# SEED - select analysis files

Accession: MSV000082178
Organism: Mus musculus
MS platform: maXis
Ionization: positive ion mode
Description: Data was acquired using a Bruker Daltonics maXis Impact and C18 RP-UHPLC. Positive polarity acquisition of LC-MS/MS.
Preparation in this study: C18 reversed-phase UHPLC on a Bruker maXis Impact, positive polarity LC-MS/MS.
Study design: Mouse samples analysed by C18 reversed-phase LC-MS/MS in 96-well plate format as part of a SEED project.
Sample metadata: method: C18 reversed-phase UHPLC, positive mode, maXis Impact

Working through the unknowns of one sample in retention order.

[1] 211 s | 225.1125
163.0588 100
119.0857 77 C9H11+
121.1018 67 C9H13+
162.0545 46
163.1116 42 C11H15O+ loss of CH2O3
91.0547 39 C7H7+
137.0966 28 C9H13O+ loss of C3H4O3
131.0858 24 C10H11+ loss of C2H6O4
135.1178 21 C10H15+ loss of C2H2O4
133.1024 20
Which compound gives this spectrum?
Composition C12H17O4+; not identified further. Confidence 1.00.

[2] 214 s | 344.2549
86.0966 100 C5H12N+
185.1642 61 C10H21N2O+
130.0864 35 C6H12NO2+
72.0807 24 C4H10N+
132.0766 19 C4H10N3O2+
183.1484 19 C10H19N2O+
229.1539 18 C11H21N2O3+
70.0649 17 C4H8N+
110.0703 15
342.1925 13
Annotation?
Ion formula probably C17H34N3O4+. Confidence 0.79.
Candidates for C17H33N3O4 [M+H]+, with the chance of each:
  Leu-Val-Ile, CCC(C)C(NC(=O)C(NC(=O)C(N)CC(C)C)C(C)C)C(=O)O 0.07
  Ile-Val-Leu, CCC(C)C(N)C(=O)NC(C(=O)NC(CC(C)C)C(=O)O)C(C)C 0.07
  Leu-Val-Leu, CC(C)CC(N)C(=O)NC(C(=O)NC(CC(C)C)C(=O)O)C(C)C 0.04
  Ile-Ile-Val, CCC(C)C(N)C(=O)NC(C(=O)NC(C(=O)O)C(C)C)C(C)CC 0.03
  not listed 0.79

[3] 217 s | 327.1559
250.1082 100 C13H16NO4+ loss of C2H7NO2
222.1123 63 C12H16NO3+
274.1087 40
292.1199 39
164.0698 26 C9H10NO2+
264.1249 25
249.1225 25
166.0508 23 C8H8NO3+
178.1225 21 C11H16NO+
224.1292 17 C12H18NO3+
Best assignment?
Ion formula probably C15H23N2O6+. Confidence 0.52.

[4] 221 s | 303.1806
159.1175 100 C12H15+
119.0855 42 C9H11+
203.1437 36 C14H19O+
115.0751 20 C6H11O2+
161.1322 19 C12H17+
121.1007 15 C9H13+
160.1201 13
163.1123 12 C11H15O+
221.1526 8
175.1485 7 C13H19+
Which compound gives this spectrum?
Ion C15H27O6+, likely [M+H]+ of C15H26O6; structure open. Confidence 0.70.

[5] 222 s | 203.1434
119.0858 100 C9H11+ loss of C5H8O
159.1182 46
144.0923 28
174.0916 27
129.0701 16 C10H9+ loss of C4H10O
105.0693 13 C8H9+ loss of C6H10O
131.0830 13
91.0537 12 C7H7+
145.0916 12
175.0957 9
Which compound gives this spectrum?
Composition C14H19O+; not identified further. A better scan would help confirm this. Confidence 0.98.

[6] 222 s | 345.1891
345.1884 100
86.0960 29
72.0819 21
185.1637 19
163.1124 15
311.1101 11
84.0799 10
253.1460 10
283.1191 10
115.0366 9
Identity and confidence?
Fragments with one fitting formula: 163.1124 C11H15O+, 86.0960 C5H12N+.

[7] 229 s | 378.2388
120.0807 100 C8H10N+
86.0968 18 C5H12N+
219.1505 13
279.1721 11 C18H21N3+•
185.1676 8
121.0818 6
72.0824 5
84.0814 5 C5H10N+
132.1002 5
70.0656 5 C4H8N+
Identity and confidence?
Ion C20H32N3O4+, likely [M+H]+ of C20H31N3O4; structure open. Confidence 0.94.
Candidates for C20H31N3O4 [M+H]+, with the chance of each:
  Phe-Val-Ile, CCC(C)C(NC(=O)C(NC(=O)C(N)Cc1ccccc1)C(C)C)C(=O)O 0.05
  Phe-Leu-Val, CC(C)CC(NC(=O)C(N)Cc1ccccc1)C(=O)NC(C(=O)O)C(C)C 0.05
  Phe-Ile-Val, CCC(C)C(NC(=O)C(N)Cc1ccccc1)C(=O)NC(C(=O)O)C(C)C 0.04
  not listed 0.86

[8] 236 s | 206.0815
146.0598 100 C9H8NO+ loss of C2H4O2
128.0496 30 C9H6N+ loss of C2H6O3
132.0435 12 C8H6NO+ loss of C3H6O2
174.9871 6
147.0659 5
145.0621 5
105.0459 4
118.0658 4 C8H8N+ loss of C3H4O3
129.0549 4
184.9696 4
What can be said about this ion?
[M+H]+ of C11H11NO3; best candidate, uncertain: Methyl oxindole-3-acetate, COC(=O)CC1C(=O)Nc2ccccc21. Likely class: Indoles and derivatives. Confidence 0.70.
Candidates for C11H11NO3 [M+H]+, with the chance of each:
  Methyl oxindole-3-acetate, COC(=O)CC1C(=O)Nc2ccccc21 0.70
  2-(4-oxo-2,3-dihydro-1H-quinolin-2-yl)acetic acid, O=C(O)CC1CC(=O)c2ccccc2N1 0.04
  not listed 0.26

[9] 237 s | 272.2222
254.2117 100 C15H28NO2+ loss of H2O
272.2229 36 precursor
222.1853 24 C14H24NO+ loss of CH6O2
95.0852 13 C7H11+
144.0813 9
234.9498 7
81.0694 7 C6H9+
79.0544 6 C6H7+
159.0806 6
255.2146 6
What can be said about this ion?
[M+H]+ of C15H29NO3; best candidate, uncertain: COC(=O)CCCCCCCC1CCC(O)C(C)N1. Confidence 0.52.
Candidates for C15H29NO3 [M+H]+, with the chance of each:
  COC(=O)CCCCCCCC1CCC(O)C(C)N1 0.52
  not listed 0.48

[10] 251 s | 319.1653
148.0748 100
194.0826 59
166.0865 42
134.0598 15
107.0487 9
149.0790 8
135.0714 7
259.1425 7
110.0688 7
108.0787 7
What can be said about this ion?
Fragments with one fitting formula: 166.0865 C9H12NO2+.

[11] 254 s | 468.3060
156.0771 100 C6H10N3O2+
468.3059 52 precursor
110.0712 50 C5H8N3+
345.1800 31
466.2895 28
344.1740 16
422.3026 8 C23H40N3O4+ loss of CH2O2
157.0795 8
420.2839 7
346.1794 6
Annotation?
Ion formula probably C24H42N3O6+. A better scan would help confirm this. Confidence 0.51.

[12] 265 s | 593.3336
344.1732 100 C19H24N2O4+•
343.1660 77 C19H23N2O4+
593.3337 42 precursor
468.2499 25 C26H34N3O5+
345.1767 21
469.2560 19 C26H35N3O5+•
591.3181 6
470.2607 6
What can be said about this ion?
Ion C33H45N4O6+, likely [M+H]+ of C33H44N4O6; structure open. Likely class: Tetrapyrroles and derivatives. Confidence 0.88.
Candidates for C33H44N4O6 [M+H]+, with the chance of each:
  CCC1=C(C)C(=O)NC1CC1=NC(=Cc2[nH]c(CC3NC(=O)C(CC)C3C)c(C)c2CCC(=O)O)C(CCC(=O)O)=C1C (in silico) 0.12
  CCC=C(C)C(Cc1[nH]c(C=C2N=C(CC3NC(=O)C(C)=C3CC)C(C)=C2CCC(=O)O)c(CCC(=O)O)c1C)NC=O 0.04
  not listed 0.84

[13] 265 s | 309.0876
263.0820 100 C16H11N2O2+ loss of CH2O2
206.0848 19 C14H10N2+•
264.0853 12
281.0923 10 C16H13N2O3+ loss of CO
235.0872 10 C15H11N2O+ loss of C2H2O3
207.0903 7
309.0883 6 precursor
205.0759 5 C14H9N2+
180.0818 4
234.0785 3
Identity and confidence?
[M+H]+ of C17H12N2O4, probably Flazin, O=C(O)c1cc2c([nH]c3ccccc32)c(-c2ccc(CO)o2)n1. Likely class: Harmala alkaloids. Confidence 0.81.
Candidates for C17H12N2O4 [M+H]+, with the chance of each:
  Flazin, O=C(O)c1cc2c([nH]c3ccccc32)c(-c2ccc(CO)o2)n1 0.81
  not listed 0.19

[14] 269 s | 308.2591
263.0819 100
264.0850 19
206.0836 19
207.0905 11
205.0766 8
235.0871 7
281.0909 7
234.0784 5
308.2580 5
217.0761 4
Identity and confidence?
Ion formula probably C19H34NO2+. Much of the strong signal is not assigned to this ion.

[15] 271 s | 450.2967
450.2966 100 precursor
110.0711 36 C5H8N3+
404.2917 27 C23H38N3O3+ loss of CH2O2
156.0776 27 C6H10N3O2+
387.0723 11
405.2906 9
369.0622 8
448.2849 7
95.0855 7 C7H11+
406.3035 6
Best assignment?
Ion C24H40N3O5+, likely [M+H]+ of C24H39N3O5; structure open. Likely class: Carboxylic acids and derivatives. Confidence 0.76.
